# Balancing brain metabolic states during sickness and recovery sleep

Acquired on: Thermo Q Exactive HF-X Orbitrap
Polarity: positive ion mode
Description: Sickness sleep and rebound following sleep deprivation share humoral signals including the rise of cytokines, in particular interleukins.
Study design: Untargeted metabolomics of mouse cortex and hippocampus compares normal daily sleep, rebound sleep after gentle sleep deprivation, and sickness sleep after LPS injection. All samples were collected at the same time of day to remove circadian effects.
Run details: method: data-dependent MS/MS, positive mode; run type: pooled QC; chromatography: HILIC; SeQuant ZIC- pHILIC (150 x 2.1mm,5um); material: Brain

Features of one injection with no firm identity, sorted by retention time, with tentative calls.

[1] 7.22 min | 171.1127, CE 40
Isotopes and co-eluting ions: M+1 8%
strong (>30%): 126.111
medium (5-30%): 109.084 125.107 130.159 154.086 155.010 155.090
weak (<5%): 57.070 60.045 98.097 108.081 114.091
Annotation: Peaks explained: 154.086 C8H12NO2+, 125.107 C7H13N2+, 114.091 C6H12NO+. Likely formula C8H14N2O2 ([M+H]+, ion C8H15N2O2+). Some main peaks are unassigned, so the spectrum may be mixed.

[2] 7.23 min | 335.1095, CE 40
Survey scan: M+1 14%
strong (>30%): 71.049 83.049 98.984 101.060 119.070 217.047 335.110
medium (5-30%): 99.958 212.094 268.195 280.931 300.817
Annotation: Tentatively O=P(O)(OCC(CO)(CO)CO)OCC(CO)(CO)CO (C10H23O10P, [M+H]+).
Ranked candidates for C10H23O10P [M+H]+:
O=P(O)(OCC(CO)(CO)CO)OCC(CO)(CO)CO 0.60
something else 0.40

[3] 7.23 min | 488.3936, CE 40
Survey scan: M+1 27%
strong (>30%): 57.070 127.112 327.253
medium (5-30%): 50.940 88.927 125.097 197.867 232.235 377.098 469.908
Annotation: Tentative composition C27H54NO6+.

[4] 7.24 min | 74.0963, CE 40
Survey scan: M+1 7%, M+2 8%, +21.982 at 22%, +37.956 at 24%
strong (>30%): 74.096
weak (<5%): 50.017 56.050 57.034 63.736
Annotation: The ion is C4H12N+.

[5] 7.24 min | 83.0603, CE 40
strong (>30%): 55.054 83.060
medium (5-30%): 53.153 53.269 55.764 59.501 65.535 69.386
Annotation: The ion is C4H7N2+. A better scan would help confirm this.

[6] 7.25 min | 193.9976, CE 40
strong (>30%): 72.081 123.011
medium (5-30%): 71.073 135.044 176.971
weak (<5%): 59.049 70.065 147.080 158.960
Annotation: Likely formula CH6O6P2 ([M+NH4]+, ion CH10NO6P2+). Some main peaks are unassigned, so the spectrum may be mixed. The spectrum may be mixed.

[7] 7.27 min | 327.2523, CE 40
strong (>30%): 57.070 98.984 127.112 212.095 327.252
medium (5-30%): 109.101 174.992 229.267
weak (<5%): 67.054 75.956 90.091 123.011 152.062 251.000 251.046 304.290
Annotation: Tentative composition C19H35O4+. The call may need more than this one scan. Some main peaks are unassigned, so the spectrum may be mixed. The spectrum may be mixed.

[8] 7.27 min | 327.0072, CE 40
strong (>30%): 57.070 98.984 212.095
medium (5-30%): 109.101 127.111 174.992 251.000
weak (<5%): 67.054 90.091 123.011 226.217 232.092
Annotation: Tentative composition C9H19Cl3O4P+. The spectrum may be mixed.

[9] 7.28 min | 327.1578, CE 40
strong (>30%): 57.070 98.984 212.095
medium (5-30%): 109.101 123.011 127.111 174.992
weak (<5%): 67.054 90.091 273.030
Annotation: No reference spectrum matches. No formula scored well. By mass alone: 127.111 C8H15O+, 109.101 C8H13+, 57.070 C4H9+. The spectrum may be mixed.

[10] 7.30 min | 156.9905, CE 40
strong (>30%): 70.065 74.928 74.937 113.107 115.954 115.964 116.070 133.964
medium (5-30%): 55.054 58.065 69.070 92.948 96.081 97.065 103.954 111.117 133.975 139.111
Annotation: Likely inorganic or metal-containing ion. A better scan would help confirm this. The spectrum may be mixed.

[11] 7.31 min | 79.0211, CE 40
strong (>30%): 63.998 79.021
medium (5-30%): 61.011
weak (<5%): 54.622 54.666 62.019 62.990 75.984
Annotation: Main product ions: 62.990 CH3OS+, 61.011 C2H5S+. [M+H]+ of C2H6OS; probably Dimethyl sulfoxide, C[S+](C)[O-] or a near isomer.
Ranked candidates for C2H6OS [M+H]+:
Dimethyl sulfoxide, C[S+](C)[O-] 0.45
something else 0.55

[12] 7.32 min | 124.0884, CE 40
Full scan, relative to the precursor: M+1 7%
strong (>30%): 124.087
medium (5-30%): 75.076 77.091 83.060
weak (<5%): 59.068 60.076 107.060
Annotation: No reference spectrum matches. No formula scored well. By mass alone: 107.060 C6H7N2+, 83.060 C4H7N2+.

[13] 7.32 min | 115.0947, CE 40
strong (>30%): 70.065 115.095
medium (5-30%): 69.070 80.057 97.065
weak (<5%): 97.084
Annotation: Likely formula C6H11NO ([M+H]+, ion C6H12NO+). The selected precursor is its M+1 isotope peak.

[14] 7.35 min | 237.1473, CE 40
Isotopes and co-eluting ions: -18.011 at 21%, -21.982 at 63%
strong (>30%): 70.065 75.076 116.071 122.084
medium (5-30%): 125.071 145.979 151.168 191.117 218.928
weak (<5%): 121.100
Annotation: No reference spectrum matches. No formula scored well. By mass alone: 70.065 C4H8N+. Commonly read as 70.065 (proline immonium), though other structures fit.

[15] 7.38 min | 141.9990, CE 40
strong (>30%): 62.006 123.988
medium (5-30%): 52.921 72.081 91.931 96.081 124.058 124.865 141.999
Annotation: Likely formula C2H7NO2S2 ([M+H]+, ion C2H8NO2S2+).
Ranked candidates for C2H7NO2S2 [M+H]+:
Thiotaurine, NCCS(=O)(O)=S 0.17
[hydroxysulfonothioyl(methyl)amino]methane, CN(C)S(=O)(O)=S 0.07
N-methyl-N-sulfanylmethanesulfonamide, CN(S)S(C)(=O)=O 0.05
something else 0.71
